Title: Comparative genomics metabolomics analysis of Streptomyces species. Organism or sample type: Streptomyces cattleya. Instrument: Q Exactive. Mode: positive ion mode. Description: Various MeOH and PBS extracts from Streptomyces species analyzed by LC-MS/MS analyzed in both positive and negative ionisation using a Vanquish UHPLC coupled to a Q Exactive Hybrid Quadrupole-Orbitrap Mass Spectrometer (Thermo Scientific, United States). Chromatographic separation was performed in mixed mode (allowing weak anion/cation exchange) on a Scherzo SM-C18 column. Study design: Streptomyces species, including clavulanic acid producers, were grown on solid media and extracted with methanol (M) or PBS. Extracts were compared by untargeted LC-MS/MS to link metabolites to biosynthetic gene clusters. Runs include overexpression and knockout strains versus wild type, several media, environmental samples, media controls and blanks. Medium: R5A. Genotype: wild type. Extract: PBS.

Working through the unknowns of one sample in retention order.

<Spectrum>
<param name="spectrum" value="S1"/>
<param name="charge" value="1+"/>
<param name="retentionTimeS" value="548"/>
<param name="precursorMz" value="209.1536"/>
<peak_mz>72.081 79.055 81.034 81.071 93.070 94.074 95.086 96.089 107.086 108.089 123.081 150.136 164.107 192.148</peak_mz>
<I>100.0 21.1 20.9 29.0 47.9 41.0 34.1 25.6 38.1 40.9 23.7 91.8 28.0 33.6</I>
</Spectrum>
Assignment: Ion C13H21O2+, likely [M+H]+ of C13H20O2; structure open. Much of the strong signal is not assigned to this ion.

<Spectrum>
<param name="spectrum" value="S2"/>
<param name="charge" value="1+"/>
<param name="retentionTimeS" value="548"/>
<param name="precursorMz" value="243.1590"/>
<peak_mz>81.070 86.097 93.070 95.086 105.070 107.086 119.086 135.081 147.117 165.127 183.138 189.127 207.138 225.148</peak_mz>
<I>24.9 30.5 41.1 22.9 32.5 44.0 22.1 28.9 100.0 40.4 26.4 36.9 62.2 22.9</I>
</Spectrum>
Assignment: Losses from the precursor: H2O to 225.148, 2 H2O to 207.138, 3 H2O to 189.127, C2H4O2 to 183.138. Small ions: 165.127 C11H17O+, 107.086 C8H11+, 95.086 C7H11+, 93.070 C7H9+, 86.097 C5H12N+, 81.070 C6H9+. Possible markers: 86.097 (leucine or isoleucine immonium).

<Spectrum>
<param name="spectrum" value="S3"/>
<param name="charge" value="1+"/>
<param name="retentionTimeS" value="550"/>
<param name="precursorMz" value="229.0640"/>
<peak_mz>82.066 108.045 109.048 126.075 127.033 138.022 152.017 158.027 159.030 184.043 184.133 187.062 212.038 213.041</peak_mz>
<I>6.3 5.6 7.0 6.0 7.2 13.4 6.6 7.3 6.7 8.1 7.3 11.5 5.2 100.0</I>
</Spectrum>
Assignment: Ion formula C9H13N2O3S+; adduct and structure open. A better scan would help confirm this. Much of the strong signal is not assigned to this ion.

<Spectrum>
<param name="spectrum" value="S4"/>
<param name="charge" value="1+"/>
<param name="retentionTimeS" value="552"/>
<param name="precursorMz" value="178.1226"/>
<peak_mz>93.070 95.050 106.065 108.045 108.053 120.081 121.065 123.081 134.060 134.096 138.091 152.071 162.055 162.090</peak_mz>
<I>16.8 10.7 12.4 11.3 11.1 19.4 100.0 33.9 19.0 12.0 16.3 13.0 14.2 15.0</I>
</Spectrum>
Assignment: Ion C11H16NO+, likely [M+H]+ of C11H15NO; structure open.
Fragment ions: 138.091 C8H12NO+ loss of C3H4 | 134.096 C9H12N+ loss of C2H4O | 134.060 C8H8NO+ loss of C3H8 | 123.081 C8H11O+ loss of C3H5N | 121.065 C8H9O+ loss of C3H7N | 120.081 C8H10N+ loss of C3H6O | 108.045 C6H6NO+ loss of C5H10 | 106.065 C7H8N+ loss of C4H8O | 95.050 C6H7O+ loss of C5H9N | 93.070 C7H9+ loss of C4H7NO

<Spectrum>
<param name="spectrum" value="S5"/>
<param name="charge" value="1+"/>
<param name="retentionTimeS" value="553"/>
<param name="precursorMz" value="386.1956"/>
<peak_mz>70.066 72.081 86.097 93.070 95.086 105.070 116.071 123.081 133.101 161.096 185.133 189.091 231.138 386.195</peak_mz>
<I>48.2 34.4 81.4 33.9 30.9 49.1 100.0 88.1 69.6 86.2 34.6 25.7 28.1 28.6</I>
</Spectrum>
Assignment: Best ion formula, uncertain: C22H28NO5+.
Fragment ions: 386.195 C22H28NO5+ precursor | 231.138 C15H19O2+ | 189.091 C12H13O2+ | 185.133 C14H17+ | 161.096 C11H13O+ | 133.101 C10H13+ | 123.081 C8H11O+ | 116.071 C5H10NO2+ | 105.070 C8H9+ | 95.086 C7H11+ | 93.070 C7H9+ | 86.097 C5H12N+ | 72.081 C4H10N+ | 70.066 C4H8N+

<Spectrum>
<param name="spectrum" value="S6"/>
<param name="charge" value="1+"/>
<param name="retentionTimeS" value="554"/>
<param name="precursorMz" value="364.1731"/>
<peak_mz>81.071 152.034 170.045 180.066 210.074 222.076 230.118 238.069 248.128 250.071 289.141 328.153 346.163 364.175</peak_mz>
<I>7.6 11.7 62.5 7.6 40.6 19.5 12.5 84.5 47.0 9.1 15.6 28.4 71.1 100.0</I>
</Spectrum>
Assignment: Losses from the precursor: H2O to 346.163, 2 H2O to 328.153, C2H5NO2 to 289.141. Formula candidates: C17H27NNaO6+ (91% of fragment height). If right, neutral C17H27NO6, [M+Na]+. Under C17H27NNaO6+: assigned ions: 346.163 C17H25NNaO5+, 289.141 C15H22NaO4+, 248.128 C14H18NO3+, 238.069 C9H13NNaO5+, 230.118 C14H16NO2+, 222.076 C11H12NO4+, 210.074 C8H13NNaO4+, 180.066 C9H10NO3+, 170.045 C7H8NO4+, 152.034 C7H6NO3+, 81.071 C6H9+.

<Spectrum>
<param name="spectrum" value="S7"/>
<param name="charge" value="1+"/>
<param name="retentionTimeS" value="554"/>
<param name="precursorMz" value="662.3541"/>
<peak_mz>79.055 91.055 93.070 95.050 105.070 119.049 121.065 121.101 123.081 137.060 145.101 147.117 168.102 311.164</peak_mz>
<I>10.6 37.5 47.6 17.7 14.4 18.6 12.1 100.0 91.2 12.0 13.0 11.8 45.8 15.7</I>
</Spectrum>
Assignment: Best ion formula, uncertain: C35H52NO11+. Another ion of the same compound would help confirm this.
Fragment ions: 311.164 C20H23O3+ | 168.102 C9H14NO2+ | 147.117 C11H15+ | 145.101 C11H13+ | 137.060 C8H9O2+ | 123.081 C8H11O+ | 121.101 C9H13+ | 121.065 C8H9O+ | 119.049 C8H7O+ | 105.070 C8H9+ | 95.050 C6H7O+ | 93.070 C7H9+ | 91.055 C7H7+ | 79.055 C6H7+

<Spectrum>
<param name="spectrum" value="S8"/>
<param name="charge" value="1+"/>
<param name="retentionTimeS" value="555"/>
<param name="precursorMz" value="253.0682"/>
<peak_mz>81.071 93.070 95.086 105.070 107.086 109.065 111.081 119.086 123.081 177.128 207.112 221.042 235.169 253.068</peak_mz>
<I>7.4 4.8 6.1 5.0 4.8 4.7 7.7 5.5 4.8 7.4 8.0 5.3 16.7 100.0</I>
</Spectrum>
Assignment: Losses from the precursor: CH4O to 221.042. Small ions: 123.081 C8H11O+, 111.081 C7H11O+, 109.065 C7H9O+, 95.086 C7H11+, 93.070 C7H9+, 81.071 C6H9+.

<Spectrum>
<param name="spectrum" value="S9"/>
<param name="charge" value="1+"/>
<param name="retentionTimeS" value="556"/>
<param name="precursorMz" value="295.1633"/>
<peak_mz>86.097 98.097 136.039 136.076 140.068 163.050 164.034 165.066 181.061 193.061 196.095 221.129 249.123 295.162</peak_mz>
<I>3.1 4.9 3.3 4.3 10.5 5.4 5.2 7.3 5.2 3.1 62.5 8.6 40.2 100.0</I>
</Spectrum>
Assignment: Best ion formula, uncertain: C13H24N2NaO4+. A better scan would help confirm this.
Fragment ions: 295.162 C13H24N2NaO4+ precursor | 221.129 C12H17N2O2+ loss of CH7NaO2 | 196.095 C8H15NNaO3+ loss of C5H9NO | 140.068 C5H11NNaO2+ | 136.076 C8H10NO+ | 136.039 C7H6NO2+ | 98.097 C6H12N+ | 86.097 C5H12N+

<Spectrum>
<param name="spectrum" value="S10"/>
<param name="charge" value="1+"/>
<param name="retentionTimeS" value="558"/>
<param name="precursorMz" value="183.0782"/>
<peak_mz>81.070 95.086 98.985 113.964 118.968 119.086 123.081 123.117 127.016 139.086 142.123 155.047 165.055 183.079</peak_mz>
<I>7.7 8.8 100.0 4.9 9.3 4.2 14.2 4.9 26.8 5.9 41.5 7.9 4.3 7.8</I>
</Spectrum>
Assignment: [M+H]+ of C6H15O4P; probably Triethyl phosphate, CCOP(=O)(OCC)OCC or a near isomer.
Fragment ions: 183.079 C6H16O4P+ precursor | 155.047 C4H12O4P+ loss of C2H4 | 127.016 C2H8O4P+ loss of C4H8 | 98.985 H4O4P+ loss of C6H12 | 81.070 C6H9+
Chance of each structure for C6H15O4P [M+H]+: 0.47 Triethyl phosphate, CCOP(=O)(OCC)OCC | 0.53 other

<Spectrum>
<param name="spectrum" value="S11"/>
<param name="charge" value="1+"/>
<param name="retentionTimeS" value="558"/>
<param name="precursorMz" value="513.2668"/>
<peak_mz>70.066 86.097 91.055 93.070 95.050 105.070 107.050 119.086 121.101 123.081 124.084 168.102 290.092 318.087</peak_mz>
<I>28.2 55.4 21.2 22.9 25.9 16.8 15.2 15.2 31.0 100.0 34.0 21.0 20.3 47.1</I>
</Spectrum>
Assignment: Small ions: 123.081 C8H11O+, 121.101 C9H13+, 119.086 C9H11+, 107.050 C7H7O+, 105.070 C8H9+, 95.050 C6H7O+, 93.070 C7H9+, 91.055 C7H7+, 86.097 C5H12N+, 70.066 C4H8N+. Possible markers: 91.055 (benzyl or tropylium), 86.097 (leucine or isoleucine immonium), 70.066 (proline immonium).

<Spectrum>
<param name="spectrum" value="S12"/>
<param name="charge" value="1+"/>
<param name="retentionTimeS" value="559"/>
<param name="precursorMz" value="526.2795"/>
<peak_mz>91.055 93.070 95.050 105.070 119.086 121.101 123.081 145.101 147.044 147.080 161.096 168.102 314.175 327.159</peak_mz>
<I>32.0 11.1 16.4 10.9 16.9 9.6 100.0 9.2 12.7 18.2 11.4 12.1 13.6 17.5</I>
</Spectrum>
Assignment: Best ion formula, uncertain: C30H40NO7+.
Fragment ions: 327.159 C20H23O4+ | 314.175 C19H24NO3+ | 168.102 C9H14NO2+ | 161.096 C11H13O+ | 147.080 C10H11O+ | 147.044 C9H7O2+ | 145.101 C11H13+ | 123.081 C8H11O+ | 121.101 C9H13+ | 119.086 C9H11+ | 105.070 C8H9+ | 95.050 C6H7O+ | 93.070 C7H9+ | 91.055 C7H7+

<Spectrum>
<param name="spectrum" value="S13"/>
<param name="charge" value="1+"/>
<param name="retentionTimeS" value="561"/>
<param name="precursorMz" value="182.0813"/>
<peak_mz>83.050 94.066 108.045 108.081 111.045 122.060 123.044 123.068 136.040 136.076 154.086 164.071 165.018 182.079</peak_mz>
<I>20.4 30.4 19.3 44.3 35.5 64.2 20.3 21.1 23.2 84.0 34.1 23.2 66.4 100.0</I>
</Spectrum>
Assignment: Losses from the precursor: CO to 154.086, CH2O2 to 136.076, C2H4O2 to 122.060, C2H2O3 to 108.081. Small ions: 154.086 C8H12NO2+, 136.076 C8H10NO+, 123.044 C7H7O2+, 122.060 C7H8NO+, 111.045 C6H7O2+, 108.081 C7H10N+, 108.045 C6H6NO+, 94.066 C6H8N+, 83.050 C5H7O+. Possible markers: 136.076 (tyrosine immonium).

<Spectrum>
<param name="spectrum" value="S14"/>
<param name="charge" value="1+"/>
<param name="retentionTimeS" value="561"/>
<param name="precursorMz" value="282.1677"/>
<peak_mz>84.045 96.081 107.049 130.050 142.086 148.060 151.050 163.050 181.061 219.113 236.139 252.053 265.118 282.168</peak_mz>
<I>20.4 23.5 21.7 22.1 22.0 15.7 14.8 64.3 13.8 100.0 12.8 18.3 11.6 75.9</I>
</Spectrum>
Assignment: Small ions: 142.086 C7H12NO2+, 130.050 C5H8NO3+, 96.081 C6H10N+, 84.045 C4H6NO+. Possible markers: 84.045 (glutamate or glutamine fragment).

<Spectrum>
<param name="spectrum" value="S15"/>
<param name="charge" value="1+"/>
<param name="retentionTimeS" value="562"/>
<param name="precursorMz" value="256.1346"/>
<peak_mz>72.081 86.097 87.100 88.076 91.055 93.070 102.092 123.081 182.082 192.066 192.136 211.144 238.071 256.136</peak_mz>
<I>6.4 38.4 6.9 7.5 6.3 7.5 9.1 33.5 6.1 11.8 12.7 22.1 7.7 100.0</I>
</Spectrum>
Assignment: Small ions: 123.081 C8H11O+, 102.092 C5H12NO+, 93.070 C7H9+, 91.055 C7H7+, 88.076 C4H10NO+, 86.097 C5H12N+, 72.081 C4H10N+. Possible markers: 91.055 (benzyl or tropylium), 86.097 (leucine or isoleucine immonium).

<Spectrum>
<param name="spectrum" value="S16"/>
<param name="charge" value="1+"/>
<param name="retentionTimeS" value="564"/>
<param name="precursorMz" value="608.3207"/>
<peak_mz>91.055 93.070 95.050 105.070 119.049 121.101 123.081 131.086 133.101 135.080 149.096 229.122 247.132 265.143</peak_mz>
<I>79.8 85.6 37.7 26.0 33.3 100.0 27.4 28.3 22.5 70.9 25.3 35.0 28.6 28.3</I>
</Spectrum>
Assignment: Small ions: 149.096 C10H13O+, 135.080 C9H11O+, 133.101 C10H13+, 131.086 C10H11+, 123.081 C8H11O+, 121.101 C9H13+, 105.070 C8H9+, 95.050 C6H7O+, 93.070 C7H9+, 91.055 C7H7+. Possible markers: 91.055 (benzyl or tropylium). Formula candidates: C35H46NO8+ (95% of fragment height).

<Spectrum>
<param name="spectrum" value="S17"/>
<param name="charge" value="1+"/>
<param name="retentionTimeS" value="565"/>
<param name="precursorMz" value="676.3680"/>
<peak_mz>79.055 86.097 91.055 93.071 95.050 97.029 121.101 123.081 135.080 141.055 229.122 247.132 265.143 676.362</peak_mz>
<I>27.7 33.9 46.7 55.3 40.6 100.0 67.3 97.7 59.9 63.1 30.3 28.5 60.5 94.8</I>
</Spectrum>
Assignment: Small ions: 141.055 C7H9O3+, 135.080 C9H11O+, 123.081 C8H11O+, 121.101 C9H13+, 97.029 C5H5O2+, 95.050 C6H7O+, 93.071 C7H9+, 91.055 C7H7+, 86.097 C5H12N+. Possible markers: 91.055 (benzyl or tropylium), 86.097 (leucine or isoleucine immonium). Formula candidates: C36H54NO11+ (92% of fragment height).

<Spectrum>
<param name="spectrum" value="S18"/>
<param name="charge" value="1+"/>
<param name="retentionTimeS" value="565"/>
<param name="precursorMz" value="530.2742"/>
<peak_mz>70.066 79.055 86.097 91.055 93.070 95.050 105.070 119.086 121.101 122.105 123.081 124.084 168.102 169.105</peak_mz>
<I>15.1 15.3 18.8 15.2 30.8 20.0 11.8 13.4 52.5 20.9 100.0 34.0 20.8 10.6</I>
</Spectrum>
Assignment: Small ions: 123.081 C8H11O+, 121.101 C9H13+, 119.086 C9H11+, 105.070 C8H9+, 95.050 C6H7O+, 93.070 C7H9+, 91.055 C7H7+, 86.097 C5H12N+, 79.055 C6H7+, 70.066 C4H8N+. Possible markers: 91.055 (benzyl or tropylium), 86.097 (leucine or isoleucine immonium), 70.066 (proline immonium).

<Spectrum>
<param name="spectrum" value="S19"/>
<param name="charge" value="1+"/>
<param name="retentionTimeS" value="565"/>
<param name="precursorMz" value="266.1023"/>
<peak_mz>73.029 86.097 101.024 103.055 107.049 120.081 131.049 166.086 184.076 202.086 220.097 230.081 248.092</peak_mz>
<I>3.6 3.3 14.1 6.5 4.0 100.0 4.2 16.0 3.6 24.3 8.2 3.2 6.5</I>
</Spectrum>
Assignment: Likely N-succinyl-phenylalanine, O=C(O)CCC(=O)NC(Cc1ccccc1)C(=O)O (C13H15NO5, [M+H]+). Likely class: Carboxylic acids and derivatives.
Fragment ions: 248.092 C13H14NO4+ loss of H2O | 220.097 C12H14NO3+ loss of CH2O2 | 202.086 C12H12NO2+ loss of CH2O2 + H2O | 166.086 C9H12NO2+ (piece *NC(Cc1ccccc1)C(=O)O) | 131.049 C9H7O+ | 120.081 C8H10N+ phenylalanine immonium | 107.049 C7H7O+ | 103.055 C8H7+ | 101.024 C4H5O3+ (piece *C(=O)CCC(=O)O)
Chance of each structure for C13H15NO5 [M+H]+: 0.74 N-succinyl-phenylalanine, O=C(O)CCC(=O)NC(Cc1ccccc1)C(=O)O | 0.26 other

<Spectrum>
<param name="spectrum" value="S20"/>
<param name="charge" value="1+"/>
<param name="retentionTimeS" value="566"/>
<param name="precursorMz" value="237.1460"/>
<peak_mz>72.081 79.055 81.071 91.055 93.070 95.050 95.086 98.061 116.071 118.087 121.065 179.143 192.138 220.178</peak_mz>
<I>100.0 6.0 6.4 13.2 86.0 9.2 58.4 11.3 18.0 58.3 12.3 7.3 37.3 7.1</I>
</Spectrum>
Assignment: Best ion formula, uncertain: C12H22NaO3+. Another ion of the same compound would help confirm this. Much of the strong signal is not assigned to this ion.

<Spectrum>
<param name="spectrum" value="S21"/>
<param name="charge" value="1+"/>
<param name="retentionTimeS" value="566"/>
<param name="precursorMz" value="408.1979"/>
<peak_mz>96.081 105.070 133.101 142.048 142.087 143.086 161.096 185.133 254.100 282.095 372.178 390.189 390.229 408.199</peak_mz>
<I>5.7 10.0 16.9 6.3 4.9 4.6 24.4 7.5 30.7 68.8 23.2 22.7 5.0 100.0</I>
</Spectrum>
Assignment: Losses from the precursor: H2O to 390.189, 2 H2O to 372.178. Small ions: 143.086 C11H11+, 142.087 C7H12NO2+, 133.101 C10H13+, 105.070 C8H9+, 96.081 C6H10N+. Formula candidates: C19H31NNaO7+ (93% of fragment height).

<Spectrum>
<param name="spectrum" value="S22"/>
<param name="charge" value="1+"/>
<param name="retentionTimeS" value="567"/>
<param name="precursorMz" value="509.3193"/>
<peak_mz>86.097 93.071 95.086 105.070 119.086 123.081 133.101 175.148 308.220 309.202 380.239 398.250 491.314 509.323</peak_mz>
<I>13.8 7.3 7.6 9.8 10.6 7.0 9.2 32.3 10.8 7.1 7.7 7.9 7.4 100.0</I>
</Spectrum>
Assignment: Small ions: 133.101 C10H13+, 123.081 C8H11O+, 119.086 C9H11+, 105.070 C8H9+, 95.086 C7H11+, 86.097 C5H12N+. Possible markers: 86.097 (leucine or isoleucine immonium).

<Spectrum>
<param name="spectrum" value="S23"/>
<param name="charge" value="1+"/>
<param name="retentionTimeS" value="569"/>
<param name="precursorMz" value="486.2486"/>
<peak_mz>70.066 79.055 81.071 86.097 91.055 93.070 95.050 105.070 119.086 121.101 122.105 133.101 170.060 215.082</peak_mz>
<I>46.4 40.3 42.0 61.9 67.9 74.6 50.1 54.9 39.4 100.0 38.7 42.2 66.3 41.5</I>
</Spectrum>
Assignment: Ion formula C27H36NO7+; adduct and structure open. A better scan would help confirm this.
Fragment ions: 170.060 C11H8NO+ | 133.101 C10H13+ | 121.101 C9H13+ | 119.086 C9H11+ | 105.070 C8H9+ | 95.050 C6H7O+ | 93.070 C7H9+ | 91.055 C7H7+ | 86.097 C5H12N+ | 81.071 C6H9+ | 79.055 C6H7+ | 70.066 C4H8N+

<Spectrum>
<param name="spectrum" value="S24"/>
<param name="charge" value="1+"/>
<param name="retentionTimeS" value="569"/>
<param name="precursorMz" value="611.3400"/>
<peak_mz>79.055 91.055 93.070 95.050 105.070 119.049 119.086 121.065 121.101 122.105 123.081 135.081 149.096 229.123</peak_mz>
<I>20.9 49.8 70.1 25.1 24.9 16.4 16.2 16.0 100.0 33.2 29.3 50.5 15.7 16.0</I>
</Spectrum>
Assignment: Small ions: 149.096 C10H13O+, 135.081 C9H11O+, 123.081 C8H11O+, 121.101 C9H13+, 121.065 C8H9O+, 119.086 C9H11+, 105.070 C8H9+, 95.050 C6H7O+, 93.070 C7H9+, 91.055 C7H7+, 79.055 C6H7+. Possible markers: 91.055 (benzyl or tropylium).

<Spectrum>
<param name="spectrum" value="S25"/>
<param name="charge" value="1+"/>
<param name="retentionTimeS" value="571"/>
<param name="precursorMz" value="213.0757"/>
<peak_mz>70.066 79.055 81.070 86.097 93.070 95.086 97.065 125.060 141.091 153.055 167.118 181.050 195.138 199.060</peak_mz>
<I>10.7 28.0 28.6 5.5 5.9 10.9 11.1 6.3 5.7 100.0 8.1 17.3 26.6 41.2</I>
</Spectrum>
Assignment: Losses from the precursor: CH4O to 181.050, C2H4O2 to 153.055. Small ions: 153.055 C8H9O3+, 141.091 C8H13O2+, 125.060 C7H9O2+, 97.065 C6H9O+, 95.086 C7H11+, 93.070 C7H9+, 81.070 C6H9+, 79.055 C6H7+, 70.066 C4H8N+.

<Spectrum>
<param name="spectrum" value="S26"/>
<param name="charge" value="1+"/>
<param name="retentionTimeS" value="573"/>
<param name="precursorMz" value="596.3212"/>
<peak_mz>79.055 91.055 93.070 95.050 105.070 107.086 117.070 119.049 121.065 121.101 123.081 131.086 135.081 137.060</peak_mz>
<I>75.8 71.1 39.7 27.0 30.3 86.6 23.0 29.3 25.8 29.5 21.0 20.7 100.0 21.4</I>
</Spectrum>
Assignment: Formula candidates: C34H46NO8+ (100% of fragment height). Under C34H46NO8+: peaks explained: 137.060 C8H9O2+, 135.081 C9H11O+, 131.086 C10H11+, 123.081 C8H11O+, 121.101 C9H13+, 121.065 C8H9O+, 119.049 C8H7O+, 117.070 C9H9+, 107.086 C8H11+, 105.070 C8H9+, 95.050 C6H7O+, 93.070 C7H9+, 91.055 C7H7+, 79.055 C6H7+.

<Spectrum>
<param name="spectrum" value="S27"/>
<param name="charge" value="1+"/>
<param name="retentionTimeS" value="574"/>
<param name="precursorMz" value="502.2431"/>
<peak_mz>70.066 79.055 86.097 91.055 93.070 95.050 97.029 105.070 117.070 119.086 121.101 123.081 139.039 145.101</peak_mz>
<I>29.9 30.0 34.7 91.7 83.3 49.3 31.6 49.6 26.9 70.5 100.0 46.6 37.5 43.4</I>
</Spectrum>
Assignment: Ion C27H36NO8+, likely [M+H]+ of C27H35NO8; structure open. A better scan would help confirm this.
Fragment ions: 145.101 C11H13+ | 139.039 C7H7O3+ | 123.081 C8H11O+ | 121.101 C9H13+ | 119.086 C9H11+ | 117.070 C9H9+ | 105.070 C8H9+ | 97.029 C5H5O2+ | 95.050 C6H7O+ | 93.070 C7H9+ | 91.055 C7H7+ | 86.097 C5H12N+ | 79.055 C6H7+ | 70.066 C4H8N+
Chance of each structure for C27H35NO8 [M+H]+: 0.29 Sedecamycin, CC(=O)OC1C=CC(C)=CCC(O)C=CC(C)=CC(NC(=O)C(C)=O)C2(C)C(=O)OC(C1)C(C)C2=O | 0.71 other

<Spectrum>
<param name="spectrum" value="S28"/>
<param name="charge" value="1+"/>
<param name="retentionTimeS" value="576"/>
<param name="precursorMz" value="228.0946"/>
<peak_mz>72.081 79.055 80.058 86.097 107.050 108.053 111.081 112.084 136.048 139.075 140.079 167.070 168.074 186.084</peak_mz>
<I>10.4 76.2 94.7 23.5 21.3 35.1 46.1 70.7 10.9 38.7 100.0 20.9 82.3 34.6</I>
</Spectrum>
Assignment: Losses from the precursor: C2H2O to 186.084, C2H4O2 to 168.074. Small ions: 72.081 C4H10N+.

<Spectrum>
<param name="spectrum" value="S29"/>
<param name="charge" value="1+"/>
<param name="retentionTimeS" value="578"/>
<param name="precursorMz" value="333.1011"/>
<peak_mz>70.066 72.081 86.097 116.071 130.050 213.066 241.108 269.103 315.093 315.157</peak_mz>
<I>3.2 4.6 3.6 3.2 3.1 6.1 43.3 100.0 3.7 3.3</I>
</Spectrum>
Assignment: Ion C15H17N4O3S+, likely [M+H]+ of C15H16N4O3S; structure open.
Fragment ions: 269.103 C14H13N4O2+ loss of CH4OS | 241.108 C13H13N4O+ loss of C2H4O2S | 213.066 C12H9N2O2+ | 72.081 C4H10N+
